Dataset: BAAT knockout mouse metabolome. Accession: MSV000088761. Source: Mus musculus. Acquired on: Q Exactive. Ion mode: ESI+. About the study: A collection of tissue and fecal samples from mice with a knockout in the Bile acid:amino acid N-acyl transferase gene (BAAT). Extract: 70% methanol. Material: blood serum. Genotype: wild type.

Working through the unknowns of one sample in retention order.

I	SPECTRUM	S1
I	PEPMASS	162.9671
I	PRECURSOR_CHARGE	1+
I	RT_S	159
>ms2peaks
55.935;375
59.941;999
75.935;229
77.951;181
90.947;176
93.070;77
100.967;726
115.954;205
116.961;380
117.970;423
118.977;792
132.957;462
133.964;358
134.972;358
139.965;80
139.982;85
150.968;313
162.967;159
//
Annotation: Likely inorganic or metal-containing ion.

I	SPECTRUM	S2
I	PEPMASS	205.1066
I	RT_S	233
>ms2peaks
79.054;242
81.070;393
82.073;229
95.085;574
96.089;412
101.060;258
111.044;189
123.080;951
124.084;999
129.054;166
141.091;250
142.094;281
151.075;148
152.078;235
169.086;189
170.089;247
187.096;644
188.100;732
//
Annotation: C9H17O5+; most likely C9H16O5 as [M+H]+. No structure assigned.
Peak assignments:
79.054 = C6H7+
81.070 = C6H9+
95.085 = C7H11+
101.060 = C5H9O2+
111.044 = C6H7O2+
123.080 = C8H11O+
129.054 = C6H9O3+
141.091 = C8H13O2+
151.075 = C9H11O2+
169.086 = C9H13O3+
187.096 = C9H15O4+
Structure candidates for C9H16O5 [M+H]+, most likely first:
4-hydroxynonanedioic acid, O=C(O)CCCCC(O)CCC(=O)O: 14%
3-hydroxynonanedioic acid, O=C(O)CCCCCC(O)CC(=O)O (in silico): 3%
other: 83%

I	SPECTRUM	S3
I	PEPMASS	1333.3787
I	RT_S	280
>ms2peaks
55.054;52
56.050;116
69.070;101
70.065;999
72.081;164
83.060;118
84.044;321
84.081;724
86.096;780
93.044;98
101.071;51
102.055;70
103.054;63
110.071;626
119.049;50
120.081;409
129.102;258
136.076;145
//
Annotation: Low-mass fragments fit 136.076 C8H10NO+, 129.102 C6H13N2O+, 120.081 C8H10N+, 110.071 C5H8N3+, 103.054 C8H7+, 102.055 C4H8NO2+, 101.071 C4H9N2O+, 93.044 C5H5N2+, 86.096 C5H12N+, 84.081 C5H10N+, 84.044 C4H6NO+, 83.060 C4H7N2+, 72.081 C4H10N+, 70.065 C4H8N+, 69.070 C5H9+, 56.050 C3H6N+, 55.054 C4H7+. Often a marker: 120.081 (phenylalanine immonium), 110.071 (histidine immonium), 86.096 (leucine or isoleucine immonium); isomers are possible. No formula scored well. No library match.

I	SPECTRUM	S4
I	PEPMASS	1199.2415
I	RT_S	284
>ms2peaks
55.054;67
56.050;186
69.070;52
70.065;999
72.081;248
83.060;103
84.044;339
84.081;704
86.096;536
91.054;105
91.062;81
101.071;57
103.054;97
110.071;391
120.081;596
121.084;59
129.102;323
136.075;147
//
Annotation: Low-mass fragments fit 136.075 C8H10NO+, 129.102 C6H13N2O+, 120.081 C8H10N+, 110.071 C5H8N3+, 103.054 C8H7+, 101.071 C4H9N2O+, 91.054 C7H7+, 86.096 C5H12N+, 84.081 C5H10N+, 84.044 C4H6NO+, 83.060 C4H7N2+, 72.081 C4H10N+, 70.065 C4H8N+, 69.070 C5H9+, 56.050 C3H6N+, 55.054 C4H7+. Often a marker: 120.081 (phenylalanine immonium), 110.071 (histidine immonium), 86.096 (leucine or isoleucine immonium); isomers are possible. No formula scored well. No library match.

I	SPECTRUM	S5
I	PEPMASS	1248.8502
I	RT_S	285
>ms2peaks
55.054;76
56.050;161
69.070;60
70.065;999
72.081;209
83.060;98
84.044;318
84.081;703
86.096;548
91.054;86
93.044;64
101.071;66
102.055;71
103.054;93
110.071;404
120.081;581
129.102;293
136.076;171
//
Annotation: Low-mass fragments fit 136.076 C8H10NO+, 129.102 C6H13N2O+, 120.081 C8H10N+, 110.071 C5H8N3+, 103.054 C8H7+, 102.055 C4H8NO2+, 101.071 C4H9N2O+, 93.044 C5H5N2+, 91.054 C7H7+, 86.096 C5H12N+, 84.081 C5H10N+, 84.044 C4H6NO+, 83.060 C4H7N2+, 72.081 C4H10N+, 70.065 C4H8N+, 69.070 C5H9+, 56.050 C3H6N+, 55.054 C4H7+. Often a marker: 136.076 (tyrosine immonium), 120.081 (phenylalanine immonium), 110.071 (histidine immonium); isomers are possible. No formula scored well. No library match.

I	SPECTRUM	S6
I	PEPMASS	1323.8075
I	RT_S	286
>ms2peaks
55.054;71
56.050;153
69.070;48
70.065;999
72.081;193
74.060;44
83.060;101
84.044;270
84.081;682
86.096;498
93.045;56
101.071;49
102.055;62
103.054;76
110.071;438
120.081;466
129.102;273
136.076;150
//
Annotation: Low-mass fragments fit 136.076 C8H10NO+, 129.102 C6H13N2O+, 120.081 C8H10N+, 110.071 C5H8N3+, 103.054 C8H7+, 102.055 C4H8NO2+, 93.045 C5H5N2+, 86.096 C5H12N+, 84.081 C5H10N+, 84.044 C4H6NO+, 83.060 C4H7N2+, 72.081 C4H10N+, 70.065 C4H8N+, 56.050 C3H6N+, 55.054 C4H7+. Often a marker: 136.076 (tyrosine immonium), 120.081 (phenylalanine immonium), 110.071 (histidine immonium); isomers are possible. No formula scored well. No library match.

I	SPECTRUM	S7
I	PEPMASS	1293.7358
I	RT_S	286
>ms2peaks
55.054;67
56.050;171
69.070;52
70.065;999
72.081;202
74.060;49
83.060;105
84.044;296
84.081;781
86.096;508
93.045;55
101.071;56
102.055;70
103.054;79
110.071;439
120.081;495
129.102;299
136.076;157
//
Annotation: Low-mass fragments fit 136.076 C8H10NO+, 129.102 C6H13N2O+, 120.081 C8H10N+, 110.071 C5H8N3+, 103.054 C8H7+, 102.055 C4H8NO2+, 101.071 C4H9N2O+, 93.045 C5H5N2+, 86.096 C5H12N+, 84.081 C5H10N+, 84.044 C4H6NO+, 83.060 C4H7N2+, 72.081 C4H10N+, 70.065 C4H8N+, 69.070 C5H9+, 56.050 C3H6N+, 55.054 C4H7+. Often a marker: 136.076 (tyrosine immonium), 120.081 (phenylalanine immonium), 110.071 (histidine immonium); isomers are possible. No formula scored well. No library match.

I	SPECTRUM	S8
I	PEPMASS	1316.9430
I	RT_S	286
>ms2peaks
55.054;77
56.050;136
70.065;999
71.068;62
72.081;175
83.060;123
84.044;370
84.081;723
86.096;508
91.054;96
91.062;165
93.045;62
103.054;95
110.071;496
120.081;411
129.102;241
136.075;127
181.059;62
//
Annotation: Low-mass fragments fit 136.075 C8H10NO+, 129.102 C6H13N2O+, 120.081 C8H10N+, 110.071 C5H8N3+, 103.054 C8H7+, 93.045 C5H5N2+, 91.054 C7H7+, 86.096 C5H12N+, 84.081 C5H10N+, 84.044 C4H6NO+, 83.060 C4H7N2+, 72.081 C4H10N+, 70.065 C4H8N+, 56.050 C3H6N+, 55.054 C4H7+. Often a marker: 120.081 (phenylalanine immonium), 110.071 (histidine immonium), 86.096 (leucine or isoleucine immonium); isomers are possible. No formula scored well. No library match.

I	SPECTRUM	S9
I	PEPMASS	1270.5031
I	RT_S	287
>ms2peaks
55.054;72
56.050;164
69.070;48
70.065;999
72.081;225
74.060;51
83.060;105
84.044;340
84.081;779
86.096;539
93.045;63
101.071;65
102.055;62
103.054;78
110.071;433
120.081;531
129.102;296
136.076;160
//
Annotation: Low-mass fragments fit 136.076 C8H10NO+, 129.102 C6H13N2O+, 120.081 C8H10N+, 110.071 C5H8N3+, 103.054 C8H7+, 102.055 C4H8NO2+, 101.071 C4H9N2O+, 93.045 C5H5N2+, 86.096 C5H12N+, 84.081 C5H10N+, 84.044 C4H6NO+, 83.060 C4H7N2+, 74.060 C3H8NO+, 72.081 C4H10N+, 70.065 C4H8N+, 56.050 C3H6N+, 55.054 C4H7+. Often a marker: 136.076 (tyrosine immonium), 120.081 (phenylalanine immonium), 110.071 (histidine immonium); isomers are possible. No formula scored well. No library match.

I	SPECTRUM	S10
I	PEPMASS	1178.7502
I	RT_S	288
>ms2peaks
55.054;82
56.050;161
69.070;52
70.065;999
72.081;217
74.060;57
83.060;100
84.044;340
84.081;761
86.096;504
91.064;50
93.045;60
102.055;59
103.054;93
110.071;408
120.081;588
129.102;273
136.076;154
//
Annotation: Low-mass fragments fit 136.076 C8H10NO+, 129.102 C6H13N2O+, 120.081 C8H10N+, 110.071 C5H8N3+, 103.054 C8H7+, 102.055 C4H8NO2+, 93.045 C5H5N2+, 86.096 C5H12N+, 84.081 C5H10N+, 84.044 C4H6NO+, 83.060 C4H7N2+, 74.060 C3H8NO+, 72.081 C4H10N+, 70.065 C4H8N+, 69.070 C5H9+, 56.050 C3H6N+, 55.054 C4H7+. Often a marker: 136.076 (tyrosine immonium), 120.081 (phenylalanine immonium), 110.071 (histidine immonium); isomers are possible. No formula scored well. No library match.

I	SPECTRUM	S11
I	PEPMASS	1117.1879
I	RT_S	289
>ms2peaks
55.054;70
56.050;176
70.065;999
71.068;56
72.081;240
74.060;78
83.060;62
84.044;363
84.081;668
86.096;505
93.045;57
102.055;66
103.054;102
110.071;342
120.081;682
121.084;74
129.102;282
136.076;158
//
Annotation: Low-mass fragments fit 136.076 C8H10NO+, 129.102 C6H13N2O+, 120.081 C8H10N+, 110.071 C5H8N3+, 103.054 C8H7+, 102.055 C4H8NO2+, 93.045 C5H5N2+, 86.096 C5H12N+, 84.081 C5H10N+, 84.044 C4H6NO+, 83.060 C4H7N2+, 74.060 C3H8NO+, 72.081 C4H10N+, 70.065 C4H8N+, 56.050 C3H6N+, 55.054 C4H7+. Often a marker: 136.076 (tyrosine immonium), 120.081 (phenylalanine immonium), 110.071 (histidine immonium); isomers are possible. No formula scored well. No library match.

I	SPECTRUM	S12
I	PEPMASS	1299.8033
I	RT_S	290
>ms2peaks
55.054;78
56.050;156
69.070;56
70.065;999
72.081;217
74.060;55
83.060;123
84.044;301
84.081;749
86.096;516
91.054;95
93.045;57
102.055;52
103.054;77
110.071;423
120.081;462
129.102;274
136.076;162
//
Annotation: Low-mass fragments fit 136.076 C8H10NO+, 129.102 C6H13N2O+, 120.081 C8H10N+, 110.071 C5H8N3+, 103.054 C8H7+, 102.055 C4H8NO2+, 93.045 C5H5N2+, 91.054 C7H7+, 86.096 C5H12N+, 84.081 C5H10N+, 84.044 C4H6NO+, 83.060 C4H7N2+, 74.060 C3H8NO+, 72.081 C4H10N+, 70.065 C4H8N+, 69.070 C5H9+, 56.050 C3H6N+, 55.054 C4H7+. Often a marker: 136.076 (tyrosine immonium), 120.081 (phenylalanine immonium), 110.071 (histidine immonium); isomers are possible. No formula scored well. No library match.

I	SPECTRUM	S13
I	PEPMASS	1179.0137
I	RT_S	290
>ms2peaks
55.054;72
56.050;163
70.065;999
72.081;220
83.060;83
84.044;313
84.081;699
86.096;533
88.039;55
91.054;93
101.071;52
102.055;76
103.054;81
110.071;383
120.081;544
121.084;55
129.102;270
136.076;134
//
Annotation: Low-mass fragments fit 136.076 C8H10NO+, 129.102 C6H13N2O+, 120.081 C8H10N+, 110.071 C5H8N3+, 103.054 C8H7+, 102.055 C4H8NO2+, 101.071 C4H9N2O+, 91.054 C7H7+, 88.039 C3H6NO2+, 86.096 C5H12N+, 84.081 C5H10N+, 84.044 C4H6NO+, 83.060 C4H7N2+, 72.081 C4H10N+, 70.065 C4H8N+, 56.050 C3H6N+, 55.054 C4H7+. Often a marker: 120.081 (phenylalanine immonium), 110.071 (histidine immonium), 86.096 (leucine or isoleucine immonium); isomers are possible. No formula scored well. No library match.

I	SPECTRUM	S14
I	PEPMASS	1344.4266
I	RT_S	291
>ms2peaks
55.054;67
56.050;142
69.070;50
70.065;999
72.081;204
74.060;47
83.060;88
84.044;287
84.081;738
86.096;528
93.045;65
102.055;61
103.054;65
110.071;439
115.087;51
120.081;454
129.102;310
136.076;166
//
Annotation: Low-mass fragments fit 136.076 C8H10NO+, 129.102 C6H13N2O+, 120.081 C8H10N+, 115.087 C5H11N2O+, 110.071 C5H8N3+, 103.054 C8H7+, 102.055 C4H8NO2+, 93.045 C5H5N2+, 86.096 C5H12N+, 84.081 C5H10N+, 84.044 C4H6NO+, 83.060 C4H7N2+, 72.081 C4H10N+, 70.065 C4H8N+, 56.050 C3H6N+, 55.054 C4H7+. Often a marker: 136.076 (tyrosine immonium), 120.081 (phenylalanine immonium), 110.071 (histidine immonium); isomers are possible. No formula scored well. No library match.

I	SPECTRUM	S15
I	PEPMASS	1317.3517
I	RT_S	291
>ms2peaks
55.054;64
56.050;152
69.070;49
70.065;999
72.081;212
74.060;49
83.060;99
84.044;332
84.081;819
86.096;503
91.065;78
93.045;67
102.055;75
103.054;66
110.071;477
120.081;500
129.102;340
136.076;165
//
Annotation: Low-mass fragments fit 136.076 C8H10NO+, 129.102 C6H13N2O+, 120.081 C8H10N+, 110.071 C5H8N3+, 103.054 C8H7+, 102.055 C4H8NO2+, 93.045 C5H5N2+, 86.096 C5H12N+, 84.081 C5H10N+, 84.044 C4H6NO+, 83.060 C4H7N2+, 72.081 C4H10N+, 70.065 C4H8N+, 56.050 C3H6N+, 55.054 C4H7+. Often a marker: 136.076 (tyrosine immonium), 120.081 (phenylalanine immonium), 110.071 (histidine immonium); isomers are possible. No formula scored well. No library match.

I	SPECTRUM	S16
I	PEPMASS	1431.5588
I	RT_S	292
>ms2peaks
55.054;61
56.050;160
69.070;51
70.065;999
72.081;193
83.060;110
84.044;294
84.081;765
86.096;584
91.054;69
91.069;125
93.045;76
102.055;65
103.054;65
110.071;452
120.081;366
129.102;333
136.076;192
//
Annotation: Low-mass fragments fit 136.076 C8H10NO+, 129.102 C6H13N2O+, 120.081 C8H10N+, 110.071 C5H8N3+, 103.054 C8H7+, 102.055 C4H8NO2+, 93.045 C5H5N2+, 91.054 C7H7+, 86.096 C5H12N+, 84.081 C5H10N+, 84.044 C4H6NO+, 83.060 C4H7N2+, 72.081 C4H10N+, 70.065 C4H8N+, 69.070 C5H9+, 56.050 C3H6N+, 55.054 C4H7+. Often a marker: 136.076 (tyrosine immonium), 120.081 (phenylalanine immonium), 110.071 (histidine immonium); isomers are possible. No formula scored well. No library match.

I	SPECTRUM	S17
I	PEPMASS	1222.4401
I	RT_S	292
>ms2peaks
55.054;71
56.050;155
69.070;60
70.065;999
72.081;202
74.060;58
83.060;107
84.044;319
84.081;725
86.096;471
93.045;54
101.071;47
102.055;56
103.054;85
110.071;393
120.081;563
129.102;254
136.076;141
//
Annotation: Low-mass fragments fit 136.076 C8H10NO+, 129.102 C6H13N2O+, 120.081 C8H10N+, 110.071 C5H8N3+, 103.054 C8H7+, 102.055 C4H8NO2+, 93.045 C5H5N2+, 86.096 C5H12N+, 84.081 C5H10N+, 84.044 C4H6NO+, 83.060 C4H7N2+, 74.060 C3H8NO+, 72.081 C4H10N+, 70.065 C4H8N+, 69.070 C5H9+, 56.050 C3H6N+, 55.054 C4H7+. Often a marker: 120.081 (phenylalanine immonium), 110.071 (histidine immonium), 86.096 (leucine or isoleucine immonium); isomers are possible. No formula scored well. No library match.

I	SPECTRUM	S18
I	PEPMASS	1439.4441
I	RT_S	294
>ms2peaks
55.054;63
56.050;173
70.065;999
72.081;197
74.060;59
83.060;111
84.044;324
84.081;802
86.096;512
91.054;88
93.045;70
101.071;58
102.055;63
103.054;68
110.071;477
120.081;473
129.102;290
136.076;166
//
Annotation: Low-mass fragments fit 136.076 C8H10NO+, 129.102 C6H13N2O+, 120.081 C8H10N+, 110.071 C5H8N3+, 103.054 C8H7+, 102.055 C4H8NO2+, 101.071 C4H9N2O+, 93.045 C5H5N2+, 91.054 C7H7+, 86.096 C5H12N+, 84.081 C5H10N+, 84.044 C4H6NO+, 83.060 C4H7N2+, 74.060 C3H8NO+, 72.081 C4H10N+, 70.065 C4H8N+, 56.050 C3H6N+, 55.054 C4H7+. Often a marker: 136.076 (tyrosine immonium), 120.081 (phenylalanine immonium), 110.071 (histidine immonium); isomers are possible. No formula scored well. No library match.

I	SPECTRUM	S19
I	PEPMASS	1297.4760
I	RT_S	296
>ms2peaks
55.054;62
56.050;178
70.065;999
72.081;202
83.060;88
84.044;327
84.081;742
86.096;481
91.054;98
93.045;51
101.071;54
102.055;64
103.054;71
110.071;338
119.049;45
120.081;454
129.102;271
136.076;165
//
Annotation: Low-mass fragments fit 136.076 C8H10NO+, 129.102 C6H13N2O+, 120.081 C8H10N+, 110.071 C5H8N3+, 103.054 C8H7+, 102.055 C4H8NO2+, 101.071 C4H9N2O+, 93.045 C5H5N2+, 91.054 C7H7+, 86.096 C5H12N+, 84.081 C5H10N+, 84.044 C4H6NO+, 83.060 C4H7N2+, 72.081 C4H10N+, 70.065 C4H8N+, 56.050 C3H6N+, 55.054 C4H7+. Often a marker: 136.076 (tyrosine immonium), 120.081 (phenylalanine immonium), 110.071 (histidine immonium); isomers are possible. No formula scored well. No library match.

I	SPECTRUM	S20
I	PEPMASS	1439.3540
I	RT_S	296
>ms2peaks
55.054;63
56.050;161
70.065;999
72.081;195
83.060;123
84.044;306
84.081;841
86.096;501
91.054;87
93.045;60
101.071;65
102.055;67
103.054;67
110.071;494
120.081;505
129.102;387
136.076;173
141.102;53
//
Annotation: Low-mass fragments fit 141.102 C7H13N2O+, 136.076 C8H10NO+, 129.102 C6H13N2O+, 120.081 C8H10N+, 110.071 C5H8N3+, 103.054 C8H7+, 102.055 C4H8NO2+, 101.071 C4H9N2O+, 93.045 C5H5N2+, 91.054 C7H7+, 86.096 C5H12N+, 84.081 C5H10N+, 84.044 C4H6NO+, 83.060 C4H7N2+, 72.081 C4H10N+, 70.065 C4H8N+, 56.050 C3H6N+, 55.054 C4H7+. Often a marker: 136.076 (tyrosine immonium), 120.081 (phenylalanine immonium), 110.071 (histidine immonium); isomers are possible. No formula scored well. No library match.

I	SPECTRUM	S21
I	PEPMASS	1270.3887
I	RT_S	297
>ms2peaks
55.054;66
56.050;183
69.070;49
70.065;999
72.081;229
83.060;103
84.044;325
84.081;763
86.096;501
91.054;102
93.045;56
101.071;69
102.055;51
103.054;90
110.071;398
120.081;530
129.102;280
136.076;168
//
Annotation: Low-mass fragments fit 136.076 C8H10NO+, 129.102 C6H13N2O+, 120.081 C8H10N+, 110.071 C5H8N3+, 103.054 C8H7+, 102.055 C4H8NO2+, 101.071 C4H9N2O+, 93.045 C5H5N2+, 91.054 C7H7+, 86.096 C5H12N+, 84.081 C5H10N+, 84.044 C4H6NO+, 83.060 C4H7N2+, 72.081 C4H10N+, 70.065 C4H8N+, 56.050 C3H6N+, 55.054 C4H7+. Often a marker: 136.076 (tyrosine immonium), 120.081 (phenylalanine immonium), 110.071 (histidine immonium); isomers are possible. No formula scored well. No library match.

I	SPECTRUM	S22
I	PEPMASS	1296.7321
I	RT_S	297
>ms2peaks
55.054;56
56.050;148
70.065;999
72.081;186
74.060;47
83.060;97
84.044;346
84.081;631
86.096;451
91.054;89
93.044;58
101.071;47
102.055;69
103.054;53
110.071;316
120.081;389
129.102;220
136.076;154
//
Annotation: Low-mass fragments fit 136.076 C8H10NO+, 129.102 C6H13N2O+, 120.081 C8H10N+, 110.071 C5H8N3+, 103.054 C8H7+, 102.055 C4H8NO2+, 93.044 C5H5N2+, 91.054 C7H7+, 86.096 C5H12N+, 84.081 C5H10N+, 84.044 C4H6NO+, 83.060 C4H7N2+, 72.081 C4H10N+, 70.065 C4H8N+, 56.050 C3H6N+, 55.054 C4H7+. Often a marker: 136.076 (tyrosine immonium), 120.081 (phenylalanine immonium), 110.071 (histidine immonium); isomers are possible. No formula scored well. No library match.

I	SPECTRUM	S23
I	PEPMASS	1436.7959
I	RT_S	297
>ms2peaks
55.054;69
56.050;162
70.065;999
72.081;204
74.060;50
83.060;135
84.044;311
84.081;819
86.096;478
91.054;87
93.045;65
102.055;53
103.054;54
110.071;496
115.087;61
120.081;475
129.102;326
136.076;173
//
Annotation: Low-mass fragments fit 136.076 C8H10NO+, 129.102 C6H13N2O+, 120.081 C8H10N+, 115.087 C5H11N2O+, 110.071 C5H8N3+, 103.054 C8H7+, 102.055 C4H8NO2+, 93.045 C5H5N2+, 91.054 C7H7+, 86.096 C5H12N+, 84.081 C5H10N+, 84.044 C4H6NO+, 83.060 C4H7N2+, 72.081 C4H10N+, 70.065 C4H8N+, 56.050 C3H6N+, 55.054 C4H7+. Often a marker: 136.076 (tyrosine immonium), 120.081 (phenylalanine immonium), 110.071 (histidine immonium); isomers are possible. No formula scored well. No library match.

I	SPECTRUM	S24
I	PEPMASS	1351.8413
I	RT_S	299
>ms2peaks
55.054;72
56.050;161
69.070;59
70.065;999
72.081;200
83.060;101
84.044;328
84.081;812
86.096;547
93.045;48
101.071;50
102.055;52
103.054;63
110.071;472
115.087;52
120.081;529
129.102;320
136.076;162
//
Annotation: Low-mass fragments fit 136.076 C8H10NO+, 129.102 C6H13N2O+, 120.081 C8H10N+, 115.087 C5H11N2O+, 110.071 C5H8N3+, 103.054 C8H7+, 102.055 C4H8NO2+, 101.071 C4H9N2O+, 86.096 C5H12N+, 84.081 C5H10N+, 84.044 C4H6NO+, 83.060 C4H7N2+, 72.081 C4H10N+, 70.065 C4H8N+, 69.070 C5H9+, 56.050 C3H6N+, 55.054 C4H7+. Often a marker: 136.076 (tyrosine immonium), 120.081 (phenylalanine immonium), 110.071 (histidine immonium); isomers are possible. No formula scored well. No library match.

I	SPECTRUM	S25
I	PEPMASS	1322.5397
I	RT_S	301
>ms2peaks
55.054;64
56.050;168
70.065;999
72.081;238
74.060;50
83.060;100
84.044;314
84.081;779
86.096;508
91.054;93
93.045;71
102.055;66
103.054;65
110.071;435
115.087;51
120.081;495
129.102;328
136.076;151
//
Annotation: Low-mass fragments fit 136.076 C8H10NO+, 129.102 C6H13N2O+, 120.081 C8H10N+, 115.087 C5H11N2O+, 110.071 C5H8N3+, 103.054 C8H7+, 102.055 C4H8NO2+, 93.045 C5H5N2+, 91.054 C7H7+, 86.096 C5H12N+, 84.081 C5H10N+, 84.044 C4H6NO+, 83.060 C4H7N2+, 74.060 C3H8NO+, 72.081 C4H10N+, 70.065 C4H8N+, 56.050 C3H6N+, 55.054 C4H7+. Often a marker: 136.076 (tyrosine immonium), 120.081 (phenylalanine immonium), 110.071 (histidine immonium); isomers are possible. No formula scored well. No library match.
